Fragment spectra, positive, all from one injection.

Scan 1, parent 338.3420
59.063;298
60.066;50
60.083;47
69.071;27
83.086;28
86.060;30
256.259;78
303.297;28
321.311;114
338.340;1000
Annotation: Best ion formula, uncertain: C22H44NO+. A better scan would help confirm this. Elutes at 4.1 min.

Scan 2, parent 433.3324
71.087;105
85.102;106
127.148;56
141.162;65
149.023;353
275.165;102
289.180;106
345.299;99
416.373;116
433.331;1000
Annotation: C27H45O4+; most likely C27H44O4 as [M+H]+. No structure assigned. Likely class: Benzene and substituted derivatives. Confidence 0.97. Elutes at 5.2 min.
Possible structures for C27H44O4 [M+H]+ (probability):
  2-O-decyl 1-O-nonyl benzene-1,2-dicarboxylate, CCCCCCCCCCOC(=O)c1ccccc1C(=O)OCCCCCCCCC 30%
  CC(C)CCCCCCCOC(=O)c1ccccc1C(=O)OCCCCCCC(C)C 3%
  CC(CCCOC(=O)c1ccccc1C(=O)OCCC(C)CC(C)(C)C)CC(C)(C)C (in silico) 3%
  not listed 64%

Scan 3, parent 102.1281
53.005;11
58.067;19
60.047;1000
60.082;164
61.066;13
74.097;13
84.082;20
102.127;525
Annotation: Losses from the precursor: C3H6 to 60.082. Best ion formula, uncertain: C6H16N+. Elutes at 5.3 min.

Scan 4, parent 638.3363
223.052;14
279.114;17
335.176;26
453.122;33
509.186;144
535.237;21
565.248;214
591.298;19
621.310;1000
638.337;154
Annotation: Losses from the precursor: NH3 to 621.310. Best ion formula, uncertain: C33H54NO7P2+. Confidence 0.59. Elutes at 4.9 min.
Possible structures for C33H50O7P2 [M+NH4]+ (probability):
  CC(C)(C)c1ccc(OP2OCC3(CO2)COP(=O)(Oc2ccc(C(C)(C)C)cc2C(C)(C)C)OC3)c(C(C)(C)C)c1 39%
  not listed 61%

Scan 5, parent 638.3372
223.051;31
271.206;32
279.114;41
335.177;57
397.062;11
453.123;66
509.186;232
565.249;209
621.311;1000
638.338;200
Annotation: Losses from the precursor: NH3 to 621.311. Fragment formulas: 621.311 C33H51O7P2+, 565.249 C29H43O7P2+, 509.186 C25H35O7P2+. Best ion formula, uncertain: C33H54NO7P2+. Confidence 0.59. Elutes at 4.6 min.
Possible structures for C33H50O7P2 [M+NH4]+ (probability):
  CC(C)(C)c1ccc(OP2OCC3(CO2)COP(=O)(Oc2ccc(C(C)(C)C)cc2C(C)(C)C)OC3)c(C(C)(C)C)c1 39%
  not listed 61%

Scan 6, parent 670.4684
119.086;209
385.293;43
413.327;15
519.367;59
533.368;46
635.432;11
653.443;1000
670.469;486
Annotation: Losses from the precursor: NH3 to 653.443. Peaks explained: 653.443 C40H61O7+, 519.367 C31H51O6+, 119.086 C9H11+. C40H64NO7+; most likely C40H60O7 as [M+NH4]+. No structure assigned. Confidence 0.79. Elutes at 5.4 min.
Possible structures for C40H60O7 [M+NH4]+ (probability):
  CCCCCCCCCCCCCCCCCC(=O)OCC(O)C1OC(c2ccc(C)cc2)OC2COC(c3ccc(C)cc3)OC21 30%
  CCCCCCCCCCCCCCCCCC(=O)OCC(O)C1OC(c2ccc(C)c(C)c2)OC2COC(c3ccccc3)OC21 (in silico) 3%
  CCCCCCCCCCCCCCCC(=O)OCC(O)C1OC(c2ccc(CC)cc2)OC2COC(c3ccc(CC)cc3)OC21 (in silico) 3%
  not listed 64%

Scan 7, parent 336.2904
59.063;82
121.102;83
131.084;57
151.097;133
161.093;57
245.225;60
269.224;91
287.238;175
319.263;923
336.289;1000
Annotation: The ion is C21H38NO2+. A better scan would help confirm this. Confidence 0.94. Elutes at 4.0 min.

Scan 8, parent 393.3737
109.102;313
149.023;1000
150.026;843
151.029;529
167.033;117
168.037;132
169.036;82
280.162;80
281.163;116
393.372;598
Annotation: Low-mass fragments fit 109.102 C8H13+. No confident formula. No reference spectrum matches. Elutes at 4.6 min.

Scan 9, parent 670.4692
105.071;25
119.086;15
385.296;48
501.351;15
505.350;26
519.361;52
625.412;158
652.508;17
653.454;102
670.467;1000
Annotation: Losses from the precursor: C2H7N to 625.412. Low-mass fragments fit 119.086 C9H11+, 105.071 C8H9+. No confident formula. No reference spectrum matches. Elutes at 5.0 min.

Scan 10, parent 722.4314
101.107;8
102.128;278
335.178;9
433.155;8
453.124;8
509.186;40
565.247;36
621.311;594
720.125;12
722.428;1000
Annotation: Low-mass fragments fit 102.128 C6H16N+. Formula candidates: C35H64NO14+ (86% of fragment height). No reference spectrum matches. Elutes at 4.8 min.

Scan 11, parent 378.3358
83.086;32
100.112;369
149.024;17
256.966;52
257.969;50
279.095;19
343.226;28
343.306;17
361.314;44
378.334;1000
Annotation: Low-mass fragments fit 100.112 C6H14N+, 83.086 C6H11+. No confident formula. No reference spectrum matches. Elutes at 4.3 min.

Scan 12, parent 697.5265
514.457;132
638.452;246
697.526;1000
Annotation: Losses from the precursor: C3H9N to 638.452. Probably SM 32:1;O2, C37H75N2O6P, as [M+Na]+. Confidence 0.87. Elutes at 5.3 min.

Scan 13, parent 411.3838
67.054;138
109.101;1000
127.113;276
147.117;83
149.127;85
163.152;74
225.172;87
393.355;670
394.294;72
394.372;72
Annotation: Low-mass fragments fit 147.117 C11H15+, 109.101 C8H13+, 67.054 C5H7+. No confident formula. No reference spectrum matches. Elutes at 4.6 min.

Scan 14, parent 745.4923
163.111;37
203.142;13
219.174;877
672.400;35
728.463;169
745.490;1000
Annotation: Tentatively CC(C)(C)c1cc(Cn2c(=O)n(Cc3cc(C(C)(C)C)c(O)c(C(C)(C)C)c3)c(=O)n(Cc3cc(C(C)(C)C)c(O)c(C(C)(C)C)c3)c2=O)ccc1O (C44H61N3O6, [M+NH4]+). Likely class: Benzene and substituted derivatives. Confidence 0.67. Elutes at 4.2 min.
Possible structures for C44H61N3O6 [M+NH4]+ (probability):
  CC(C)(C)c1cc(Cn2c(=O)n(Cc3cc(C(C)(C)C)c(O)c(C(C)(C)C)c3)c(=O)n(Cc3cc(C(C)(C)C)c(O)c(C(C)(C)C)c3)c2=O)ccc1O 67%
  not listed 33%

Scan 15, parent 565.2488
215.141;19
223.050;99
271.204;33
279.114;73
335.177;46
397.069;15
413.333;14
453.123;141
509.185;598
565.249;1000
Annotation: Best ion formula, uncertain: C29H43O7P2+. Confidence 0.58. Elutes at 4.7 min.

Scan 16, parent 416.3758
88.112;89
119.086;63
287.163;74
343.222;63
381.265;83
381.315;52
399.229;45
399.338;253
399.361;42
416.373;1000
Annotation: Low-mass fragments fit 119.086 C9H11+, 88.112 C5H14N+. No confident formula. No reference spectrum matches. Elutes at 4.2 min.

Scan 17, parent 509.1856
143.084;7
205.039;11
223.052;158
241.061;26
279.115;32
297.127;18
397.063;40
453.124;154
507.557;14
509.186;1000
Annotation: Reads as metal adduct ion. Confidence 0.66. Elutes at 4.7 min.

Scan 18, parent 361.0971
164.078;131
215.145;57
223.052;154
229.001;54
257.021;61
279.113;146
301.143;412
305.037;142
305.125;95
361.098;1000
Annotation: Best ion formula, uncertain: C22H18O3P+. Possibly formed in the source. Elutes at 4.6 min.

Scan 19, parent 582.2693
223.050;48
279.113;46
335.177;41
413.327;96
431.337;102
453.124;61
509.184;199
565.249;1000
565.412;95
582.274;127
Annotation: Best ion formula, uncertain: C29H46NO7P2+. Confidence 0.59. Elutes at 4.7 min.

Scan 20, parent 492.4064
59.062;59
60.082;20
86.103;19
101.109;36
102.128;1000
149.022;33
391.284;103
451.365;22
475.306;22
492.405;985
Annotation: Best ion formula, uncertain: C30H54NO4+. Confidence 0.81. Elutes at 5.0 min.

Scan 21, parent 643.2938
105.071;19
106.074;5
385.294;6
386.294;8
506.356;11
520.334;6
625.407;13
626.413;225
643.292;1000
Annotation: The ion is C33H50NaO7P2+. Another ion of the same compound would help confirm this. Elutes at 5.0 min.

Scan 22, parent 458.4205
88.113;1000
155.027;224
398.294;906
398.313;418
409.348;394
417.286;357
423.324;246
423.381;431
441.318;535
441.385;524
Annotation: Low-mass fragments fit 88.113 C5H14N+. No confident formula. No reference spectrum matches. Elutes at 4.3 min.

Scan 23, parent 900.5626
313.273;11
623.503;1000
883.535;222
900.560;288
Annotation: Losses from the precursor: NH3 to 883.535. C47H83NO13P+; most likely C47H79O13P as [M+NH4]+. No structure assigned. Likely class: Glycerophospholipids. Confidence 0.90. Elutes at 5.1 min.

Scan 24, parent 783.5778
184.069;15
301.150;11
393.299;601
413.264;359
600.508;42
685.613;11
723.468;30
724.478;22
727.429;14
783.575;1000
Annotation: Best ion formula, uncertain: C46H80NaO8+. A better scan would help confirm this. Confidence 0.69. Elutes at 4.3 min.

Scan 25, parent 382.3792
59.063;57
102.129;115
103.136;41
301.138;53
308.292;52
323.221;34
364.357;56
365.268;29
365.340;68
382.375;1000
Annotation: Low-mass fragments fit 102.129 C6H16N+. No confident formula. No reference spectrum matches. Elutes at 4.4 min.

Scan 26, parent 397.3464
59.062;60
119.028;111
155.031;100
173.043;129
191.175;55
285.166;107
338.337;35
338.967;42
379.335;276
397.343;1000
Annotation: No confident formula. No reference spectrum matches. Elutes at 4.4 min.

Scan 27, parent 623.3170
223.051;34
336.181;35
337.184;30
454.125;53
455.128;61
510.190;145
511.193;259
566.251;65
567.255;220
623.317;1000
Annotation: Losses from the precursor: C4H8 to 567.255. Best ion formula, uncertain: C33H51O7P2+. The selected precursor is its M+2 isotope peak. Elutes at 4.8 min.

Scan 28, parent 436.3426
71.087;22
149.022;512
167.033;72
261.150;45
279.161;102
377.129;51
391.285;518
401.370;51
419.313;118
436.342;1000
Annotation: Losses from the precursor: C2H7N to 391.285. The ion is C26H46NO4+. A better scan would help confirm this. Confidence 0.93. Elutes at 5.0 min.
Possible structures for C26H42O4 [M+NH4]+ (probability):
  Diisononyl phthalate, CC(C)CCCCCCOC(=O)c1ccccc1C(=O)OCCCCCCC(C)C 26%
  Dinonyl phthalate, CCCCCCCCCOC(=O)c1ccccc1C(=O)OCCCCCCCCC 6%
  Octyl decyl phthalate, CCCCCCCCCCOC(=O)c1ccccc1C(=O)OCCCCCCCC 5%
  2-(11-methylheptadecoxycarbonyl)benzoic acid, CCCCCCC(C)CCCCCCCCCCOC(=O)c1ccccc1C(=O)O 3%
  not listed 60%

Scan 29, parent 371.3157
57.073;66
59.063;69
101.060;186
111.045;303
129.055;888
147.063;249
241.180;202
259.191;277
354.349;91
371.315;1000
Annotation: The ion is C22H43O4+. A better scan would help confirm this. Confidence 0.97. Elutes at 4.2 min.

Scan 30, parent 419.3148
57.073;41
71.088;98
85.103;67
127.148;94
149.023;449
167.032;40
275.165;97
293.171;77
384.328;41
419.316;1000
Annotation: C26H43O4+; most likely C26H42O4 as [M+H]+. No structure assigned. Likely class: Benzene and substituted derivatives. A better scan would help confirm this. Confidence 0.76. Elutes at 4.5 min.
Possible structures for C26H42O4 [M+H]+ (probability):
  Diisononyl phthalate, CC(C)CCCCCCOC(=O)c1ccccc1C(=O)OCCCCCCC(C)C 12%
  2-(15-methylheptadecoxycarbonyl)benzoic acid, CCC(C)CCCCCCCCCCCCCCOC(=O)c1ccccc1C(=O)O 11%
  2-(16-methylheptadecoxycarbonyl)benzoic acid, CC(C)CCCCCCCCCCCCCCCOC(=O)c1ccccc1C(=O)O 8%
  bis(4,5-dimethylheptyl) benzene-1,2-dicarboxylate, CCC(C)C(C)CCCOC(=O)c1ccccc1C(=O)OCCCC(C)C(C)CC 6%
  CCCCCCCCCCCCOC(=O)c1ccccc1C(=O)OC(C)C(C)(C)C 4%
  not listed 59%

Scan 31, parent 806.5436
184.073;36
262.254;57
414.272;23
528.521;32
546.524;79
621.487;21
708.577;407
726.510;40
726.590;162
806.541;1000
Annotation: Losses from the precursor: SO3 to 726.590. Tentatively the lipid SHexCer 36:2;O2 (C42H79NO11S, [M+H]+). Confidence 0.52. Elutes at 5.2 min.

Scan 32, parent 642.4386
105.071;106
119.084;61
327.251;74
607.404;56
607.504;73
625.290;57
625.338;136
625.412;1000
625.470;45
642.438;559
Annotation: Losses from the precursor: NH3 to 625.412. Best ion formula, uncertain: C37H61N3O4P+. A better scan would help confirm this. Confidence 0.70. Elutes at 5.1 min.

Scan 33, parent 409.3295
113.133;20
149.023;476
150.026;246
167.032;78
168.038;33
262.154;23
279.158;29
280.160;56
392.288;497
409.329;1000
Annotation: Best ion formula, uncertain: C23H46NaO4+. Another ion of the same compound would help confirm this. Elutes at 4.1 min.

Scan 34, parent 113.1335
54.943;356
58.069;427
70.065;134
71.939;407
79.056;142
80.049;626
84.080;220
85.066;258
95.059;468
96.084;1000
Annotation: No confident formula. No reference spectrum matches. Elutes at 4.2 min.

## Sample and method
Organism: Mus musculus
Run details: strain: C57BL/6; time: 24 weeks of age; treatment: high-fat diet; material: sciatic nerve
Project: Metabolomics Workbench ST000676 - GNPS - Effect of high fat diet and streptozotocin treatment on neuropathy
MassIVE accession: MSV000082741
